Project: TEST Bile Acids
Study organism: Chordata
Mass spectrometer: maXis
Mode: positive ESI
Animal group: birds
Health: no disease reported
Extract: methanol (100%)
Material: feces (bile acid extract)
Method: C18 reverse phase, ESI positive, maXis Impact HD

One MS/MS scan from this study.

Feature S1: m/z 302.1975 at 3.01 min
strong (>30%): 203.0927 [C10H11N4O+ (C6H13N lost)] 246.1349 [C12H16N5O+ (C4H8 lost)]
medium (5-30%): 120.0802 [C8H10N+] 201.0750 204.0945 229.1143 231.1230 [C12H15N4O+ (C4H9N lost)] 244.1212 247.1363 302.1976 [C16H24N5O+ precursor]
weak (<5%): 131.0629 131.0866 143.0661 151.0687 154.0735 159.0588 163.0325 169.9949 175.9644 187.1020 197.0586 200.8001 202.1081 205.0958 216.1191 230.1154 241.8806 259.1568
Result: Best ion formula, uncertain: C16H24N5O+. (p = 0.66)
